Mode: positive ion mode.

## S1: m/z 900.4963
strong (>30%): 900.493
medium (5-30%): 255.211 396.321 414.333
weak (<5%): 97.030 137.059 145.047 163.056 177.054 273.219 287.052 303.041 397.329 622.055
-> Tentative composition C45H74NO17+. It comes off at 2.7 min.

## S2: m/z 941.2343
strong (>30%): 639.190 941.226 [C42H46NaO23+ (precursor)]
medium (5-30%): 177.055 303.046 [C13H12NaO7+] 331.102 [C14H19O9+] 493.134 640.198
weak (<5%): 319.222 [C18H32NaO3+] 622.021 633.126 640.108 640.159 641.192 [C25H37O19+] 797.157 [C37H33O20+]
-> Ion C42H46NaO23+, likely [M+Na]+ of C42H46O23; structure open. It comes off at 2.5 min.
Ranked candidates for C42H46O23 [M+Na]+: 0.09 COc1cc(C=CC(=O)OCC2(O)COC(OC3C(Oc4c(-c5ccc(O)c(O)c5)oc5cc(O)cc(O)c5c4=O)OC(COC4OC(C)C(O)C(O)C4O)C(O)C3O)C2O)ccc1O; 0.04 CC1OC(OCC2OC(Oc3c(-c4ccc(O)c(O)c4)oc4cc(O)cc(O)c4c3=O)C(OC3OC(COC(=O)C=Cc4ccc(O)cc4)C(O)C(O)C3O)C(O)C2O)C(O)C(O)C1O; 0.87 other

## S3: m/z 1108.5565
strong (>30%): 1048.526 [C50H82NO22+ loss of C2H4O2] 1049.536 [C50H83NO22+•] 1108.553 [C52H86NO24+ (precursor)]
medium (5-30%): 145.051 [C9H7NO+•] 165.097 255.209 [C19H27+] 383.304 1030.511 [C47H82O24+•] 1031.534 1050.546 [C50H84NO22+ loss of C2H2O2] 1090.537 [C52H84NO23+ loss of H2O]
weak (<5%): 295.099 1002.509 [C45H80NO23+] 1051.554
-> Tentative composition C52H86NO24+. Another ion of the same compound would help confirm this. It comes off at 2.6 min.

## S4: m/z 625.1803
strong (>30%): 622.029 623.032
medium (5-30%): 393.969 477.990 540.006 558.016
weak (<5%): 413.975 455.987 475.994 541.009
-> Composition C28H33O16+; not identified further. Some main peaks are unassigned, so the spectrum may be mixed. It comes off at 2.2 min.

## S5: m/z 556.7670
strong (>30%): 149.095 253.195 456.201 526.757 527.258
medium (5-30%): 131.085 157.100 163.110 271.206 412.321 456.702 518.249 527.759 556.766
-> By mass alone: 157.100 C12H13+, 131.085 C10H11+. Formula: undetermined. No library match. It comes off at 3.0 min.

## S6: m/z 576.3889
strong (>30%): 576.389 [C33H54NO7+ (precursor)]
medium (5-30%): 253.194 [C19H25+] 558.376 [C33H52NO6+ loss of H2O]
weak (<5%): 114.091 [C6H12NO+] 147.115 157.101 [C12H13+] 159.118 171.117 [C13H15+] 211.147 [C16H19+] 254.197 271.207 433.255 559.381 574.373
-> Tentatively 3beta-{O-glucopyranosyloxy}-22alphaN-spirosol-5-ene, CC1CCC2(NC1)OC1CC3C4CC=C5CC(OC6OC(CO)C(O)C(O)C6O)CCC5(C)C4CCC3(C)C1C2C or a related isomer (C33H53NO7, [M+H]+). Likely class: Steroids and steroid derivatives. It comes off at 3.0 min.
Ranked candidates for C33H53NO7 [M+H]+: 0.54 3beta-{O-glucopyranosyloxy}-22alphaN-spirosol-5-ene, CC1CCC2(NC1)OC1CC3C4CC=C5CC(OC6OC(CO)C(O)C(O)C6O)CCC5(C)C4CCC3(C)C1C2C; 0.46 other

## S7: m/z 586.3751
strong (>30%): 134.095 [C9H12N+] 136.112 [C9H14N+] 253.193 558.015 568.361 [C34H50NO6+ loss of H2O] 569.361 586.372 [C34H52NO7+ (precursor)]
medium (5-30%): 136.087 147.121 254.199 271.208 389.300 475.989 570.383
-> Ion C34H52NO7+, likely [M+H]+ of C34H51NO7; structure open. It comes off at 2.8 min.

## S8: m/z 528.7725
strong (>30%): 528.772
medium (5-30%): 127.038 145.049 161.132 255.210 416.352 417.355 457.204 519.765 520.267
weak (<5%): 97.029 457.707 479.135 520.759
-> By mass alone: 161.132 C12H17+, 97.029 C5H5O2+. Formula: undetermined. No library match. It comes off at 2.6 min.

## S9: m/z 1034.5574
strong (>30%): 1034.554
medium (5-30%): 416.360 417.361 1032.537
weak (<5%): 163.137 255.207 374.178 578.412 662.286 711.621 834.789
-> Composition C50H84NO21+; not identified further. This scan alone may not settle the call. It comes off at 2.7 min.

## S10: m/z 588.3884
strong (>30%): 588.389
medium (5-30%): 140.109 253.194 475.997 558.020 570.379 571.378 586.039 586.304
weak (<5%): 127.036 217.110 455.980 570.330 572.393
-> Formula: undetermined. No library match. It comes off at 2.7 min.

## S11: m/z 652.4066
strong (>30%): 255.210 [C19H27+] 592.384 [C33H54NO8+ loss of C2H4O2] 593.386 652.407 [C35H58NO10+ (precursor)]
medium (5-30%): 161.131 256.216 273.221 [C19H29O+] 435.274 [C25H39O6+] 545.350 546.352 [C32H50O7+•] 574.368 [C30H54O10+•] 575.377 [C30H55O10+ loss of C5H3N] 594.389 634.396
-> Ion C35H58NO10+, likely [M+H]+ of C35H57NO10; structure open. It comes off at 2.6 min.
Ranked candidates for C35H57NO10 [M+H]+: 0.21 CC(=O)OC1CC(CO)CNC12OC1CC3C4CCC5CC(OC6OC(CO)C(O)C(O)C6O)CCC5(C)C4CCC3(C)C1C2C (in silico); 0.79 other

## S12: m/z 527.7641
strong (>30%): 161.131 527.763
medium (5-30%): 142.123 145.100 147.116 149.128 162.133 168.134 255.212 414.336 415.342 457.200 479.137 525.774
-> By mass alone: 149.128 C6H17N2O2+, 147.116 C11H15+. Formula: undetermined. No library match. It comes off at 2.8 min.

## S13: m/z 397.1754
strong (>30%): 190.086 [C11H12NO2+] 351.171 [C21H23N2O3+ loss of CH2O2]
medium (5-30%): 91.055 [C7H7+] 115.959 117.069 [C9H9+] 118.066 133.967 144.081 [C10H10N+] 164.070 [C9H10NO2+] 191.089 339.221 352.170
weak (<5%): 130.064 [C9H8N+] 147.120
-> Tentatively Benazeprilat, O=C(O)CN1C(=O)C(NC(CCc2ccccc2)C(=O)O)CCc2ccccc21 or a related isomer (C22H24N2O5, [M+H]+). This scan alone may not settle the call. It comes off at 2.3 min.
Ranked candidates for C22H24N2O5 [M+H]+: 0.52 Benazeprilat, O=C(O)CN1C(=O)C(NC(CCc2ccccc2)C(=O)O)CCc2ccccc21; 0.48 other

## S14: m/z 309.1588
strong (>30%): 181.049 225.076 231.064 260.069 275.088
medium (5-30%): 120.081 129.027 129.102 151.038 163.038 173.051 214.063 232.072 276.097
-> By mass alone: 129.102 C6H13N2O+, 120.081 C8H10N+. Formula: undetermined. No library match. It comes off at 0.7 min.

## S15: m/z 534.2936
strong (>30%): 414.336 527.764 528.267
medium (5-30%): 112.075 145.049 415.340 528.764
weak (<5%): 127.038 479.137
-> Tentative composition C25H44NO11+. Some main peaks are unassigned, so the spectrum may be mixed. It comes off at 2.3 min.

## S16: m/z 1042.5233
strong (>30%): 1042.522 [C51H73N9NaO13+ (precursor)]
medium (5-30%): 136.111 [C9H14N+] 206.103 [C9H12N5O+] 406.300 1024.507 [C51H71N9NaO12+ loss of H2O] 1025.491 [C51H70N8NaO13+ loss of NH3] 1026.520
-> Tentative composition C51H73N9NaO13+. It comes off at 2.8 min.
Ranked candidates for C51H73N9O13 [M+Na]+: 0.13 Cyanopeptolin CP1020, CCCCCC(=O)NC(CC(=O)O)C(=O)NC1C(=O)NC(CCCCC(=N)N)C(=O)NC2CCC(O)N(C2=O)C(Cc2ccccc2)C(=O)N(C)C(CCc2ccc(O)cc2)C(=O)NC(C(C)C)C(=O)OC1C; 0.87 other

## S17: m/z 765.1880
strong (>30%): 463.142 765.185 [C32H38NaO20+ (precursor)]
medium (5-30%): 324.025 331.099 [C12H20NaO9+] 463.074 [C10H23O20+] 464.142 [C24H25NaO8+•] 465.149 540.003 602.015 619.122 649.113 677.960 695.965
weak (<5%): 303.045
-> [M+Na]+ of C32H38O20; probably quercetin 3-(2G-xylosylrutinoside), CC1OC(OCC2OC(Oc3c(-c4ccc(O)c(O)c4)oc4cc(O)cc(O)c4c3=O)C(OC3OCC(O)C(O)C3O)C(O)C2O)C(O)C(O)C1O or a near isomer. Likely class: Flavonoids. This scan alone may not settle the call. It comes off at 1.1 min.
Ranked candidates for C32H38O20 [M+Na]+: 0.05 quercetin 3-(2G-xylosylrutinoside), CC1OC(OCC2OC(Oc3c(-c4ccc(O)c(O)c4)oc4cc(O)cc(O)c4c3=O)C(OC3OCC(O)C(O)C3O)C(O)C2O)C(O)C(O)C1O; 0.04 CC1OC(OCC2OC(Oc3c(-c4ccc(O)c(O)c4)oc4cc(O)cc(O)c4c3=O)C(OC3OCC(O)(CO)C3O)C(O)C2O)C(O)C(O)C1O; 0.03 Helicianeoide B, CC1OC(Oc2c(-c3ccc(O)c(O)c3)oc3cc(O)cc(O)c3c2=O)C(OC2OC(COC3OCC(O)C(O)C3O)C(O)C(O)C2O)C(O)C1O; 0.88 other

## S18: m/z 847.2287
strong (>30%): 303.049 [C15H11O7+]
medium (5-30%): 97.029 129.053 225.073 304.052 539.059 539.120 622.046 807.998
weak (<5%): 127.037 181.024 243.087 351.141 374.135
-> Tentative composition C39H43O21+. This scan alone may not settle the call. It comes off at 2.9 min.
Ranked candidates for C39H42O21 [M+H]+: 0.14 CC1OC(OCC2OC(Oc3c(-c4ccc(O)c(O)c4)oc4cc(O)cc(O)c4c3=O)C(OC3OCC(O)(COC(=O)c4ccccc4)C3O)C(O)C2O)C(O)C(O)C1O; 0.86 other

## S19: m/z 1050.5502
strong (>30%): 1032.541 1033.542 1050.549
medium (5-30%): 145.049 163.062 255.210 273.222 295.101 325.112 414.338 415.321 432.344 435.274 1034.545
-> Ion C50H84NO22+, likely [M+H]+ of C50H83NO22; structure open. It comes off at 2.4 min.

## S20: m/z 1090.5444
strong (>30%): 1030.522 [C50H80NO21+ loss of C2H4O2] 1031.526 1090.541 [C52H84NO23+ (precursor)]
medium (5-30%): 145.049 [C6H9O4+] 163.060 [C6H11O5+] 253.194 [C19H25+] 271.204 [C19H27O+] 365.282 [C26H37O+] 412.321 [C27H42NO2+] 1032.528
weak (<5%): 149.097 [C10H13O+] 325.110 383.296 394.309 [C27H40NO+]
-> Ion C52H84NO23+, likely [M+H]+ of C52H83NO23; structure open. It comes off at 3.0 min.
Ranked candidates for C52H83NO23 [M+H]+: 0.20 CC(=O)OC1CC(C)CNC12OC1CC3C4CC=C5CC(OC6OC(CO)C(OC7OC(CO)C(O)C(OC8OCC(O)C(O)C8O)C7OC7OC(CO)C(O)C(O)C7O)C(O)C6O)CCC5(C)C4CCC3(C)C1C2C (in silico); 0.80 other

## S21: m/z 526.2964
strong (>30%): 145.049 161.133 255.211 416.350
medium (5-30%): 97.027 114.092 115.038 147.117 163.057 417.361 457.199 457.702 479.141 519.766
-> By mass alone: 147.117 C11H15+, 115.038 C5H7O3+, 114.092 C6H12NO+. Formula: undetermined. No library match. It comes off at 2.7 min.

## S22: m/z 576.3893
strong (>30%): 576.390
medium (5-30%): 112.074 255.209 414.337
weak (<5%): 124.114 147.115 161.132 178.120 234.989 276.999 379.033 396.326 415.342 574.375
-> Composition C33H54NO7+; not identified further. This scan alone may not settle the call. It comes off at 2.3 min.

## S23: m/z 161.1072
strong (>30%): 143.072 [C10H9N+•] 144.080 [C10H10N+ loss of NH3]
medium (5-30%): 103.053 [C8H7+ loss of C2H6N2] 115.054 [C9H7+ loss of CH6N2] 117.065 118.062 127.051 128.058 142.063 145.082 155.059
weak (<5%): 116.059 117.041 133.054
-> Likely Tryptamine, NCCc1c[nH]c2ccccc12 (C10H12N2, [M+H]+). Likely class: Indoles and derivatives. It comes off at 0.9 min.
Ranked candidates for C10H12N2 [M+H]+: 0.82 Tryptamine, NCCc1c[nH]c2ccccc12; 0.18 other

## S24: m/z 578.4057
strong (>30%): 578.405 [C33H56NO7+ (precursor)]
medium (5-30%): 161.131 [C12H17+] 255.211 [C19H27+] 560.394 [C33H54NO6+ loss of H2O]
weak (<5%): 114.091 [C6H12NO+] 145.101 [C11H13+] 147.118 159.119 173.133 256.214 273.222 435.274 [C25H39O6+] 436.278 561.400
-> [M+H]+ of C33H55NO7; probably CC1CCC2(NC1)OC1CC3C4CCC5CC(OC6OC(CO)C(O)C(O)C6O)CCC5(C)C4CCC3(C)C1C2C or a near isomer. Likely class: Steroids and steroid derivatives. It comes off at 2.6 min.
Ranked candidates for C33H55NO7 [M+H]+: 0.71 CC1CCC2(NC1)OC1CC3C4CCC5CC(OC6OC(CO)C(O)C(O)C6O)CCC5(C)C4CCC3(C)C1C2C; 0.29 other

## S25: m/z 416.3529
strong (>30%): 161.132 [C12H17+] 416.352 [C27H46NO2+ (precursor)]
medium (5-30%): 147.115 [C11H15+] 255.210 [C19H27+] 273.222 398.340 [C27H44NO+ loss of H2O] 399.344
weak (<5%): 119.086 [C9H11+] 124.113 126.129 159.120 162.135 256.214 274.219
-> Tentatively Tomatidine, CC1CCC2(NC1)OC1CC3C4CCC5CC(O)CCC5(C)C4CCC3(C)C1C2C or a related isomer (C27H45NO2, [M+H]+). Likely class: Steroids and steroid derivatives. This scan alone may not settle the call. It comes off at 2.6 min.
Ranked candidates for C27H45NO2 [M+H]+: 0.30 Tomatidine, CC1CCC2(NC1)OC1CC3C4CCC5CC(O)CCC5(C)C4CCC3(C)C1C2C; 0.03 CC1=C(CCC(C)CN)OC2CC3C4CCC5CC(O)CCC5(C)C4CCC3(C)C12; 0.67 other

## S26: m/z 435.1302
strong (>30%): 231.064 [C13H11O4+] 273.074 [C16H12NNaO2+•]
medium (5-30%): 199.145 213.057 232.071 [C13H12O4+•] 255.210 273.223 274.081 414.336 415.334
weak (<5%): 112.077 212.035 256.218 297.064
-> Tentative composition C25H20N2NaO4+. Another ion of the same compound would help confirm this. It comes off at 2.4 min.

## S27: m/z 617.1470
strong (>30%): 331.100 [C12H20NaO9+] 617.148 [C27H30NaO15+ (precursor)]
medium (5-30%): 287.055 [C15H11O6+] 308.031 309.035 [C15H10NaO6+] 332.109 [C14H20O9+•] 415.977 540.008
weak (<5%): 219.019 288.059 361.021 [C7H14NaO15+] 456.002 471.095 558.018
-> [M+Na]+ of C27H30O15; probably kaempferol-3-O-rutinoside, CC1OC(OCC2OC(Oc3c(-c4ccc(O)cc4)oc4cc(O)cc(O)c4c3=O)C(O)C(O)C2O)C(O)C(O)C1O or a near isomer. Likely class: Flavonoids. It comes off at 2.1 min.
Ranked candidates for C27H30O15 [M+Na]+: 0.80 kaempferol-3-O-rutinoside, CC1OC(OCC2OC(Oc3c(-c4ccc(O)cc4)oc4cc(O)cc(O)c4c3=O)C(O)C(O)C2O)C(O)C(O)C1O; 0.03 Kaempferol-7-O-neohesperidoside, CC1OC(OC2C(Oc3c(-c4ccc(O)cc4)oc4cc(O)cc(O)c4c3=O)OC(CO)C(O)C2O)C(O)C(O)C1O; 0.17 other

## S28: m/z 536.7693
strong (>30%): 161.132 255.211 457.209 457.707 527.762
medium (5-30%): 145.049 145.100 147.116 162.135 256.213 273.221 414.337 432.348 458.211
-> By mass alone: 161.132 C12H17+, 147.116 C11H15+. Formula: undetermined. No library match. It comes off at 2.0 min.

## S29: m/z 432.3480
strong (>30%): 414.336 [C27H44NO2+ loss of H2O]
medium (5-30%): 112.076 [C6H10NO+] 161.134 255.209 [C19H27+] 273.221 [C19H29O+] 415.340
weak (<5%): 274.223 416.344
-> Tentatively CC1CNC2C(C)C3C(CC4C5CCC6CC(O)CCC6(C)C5CCC43C)OC2(O)C1 or a related isomer (C27H45NO3, [M+H]+). Likely class: Steroids and steroid derivatives. It comes off at 2.3 min.
Ranked candidates for C27H45NO3 [M+H]+: 0.19 CC1CNC2C(C)C3C(CC4C5CCC6CC(O)CCC6(C)C5CCC43C)OC2(O)C1; 0.06 CC1CNC2(CC1O)OC1CC3C4CCC5CC(O)CCC5(C)C4CCC3(C)C1C2C; 0.03 Peimine, CC1CCC2N(C1)CC1C3CC4C(CC(O)C5CC(O)CCC54C)C3CCC1C2(C)O; 0.72 other

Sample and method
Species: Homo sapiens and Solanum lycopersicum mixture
Instrument: maXis
Material: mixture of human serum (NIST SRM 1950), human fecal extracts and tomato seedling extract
Serum percent: 0
Extract: 70/30 methanol/water, SPE Oasis HLB
Title: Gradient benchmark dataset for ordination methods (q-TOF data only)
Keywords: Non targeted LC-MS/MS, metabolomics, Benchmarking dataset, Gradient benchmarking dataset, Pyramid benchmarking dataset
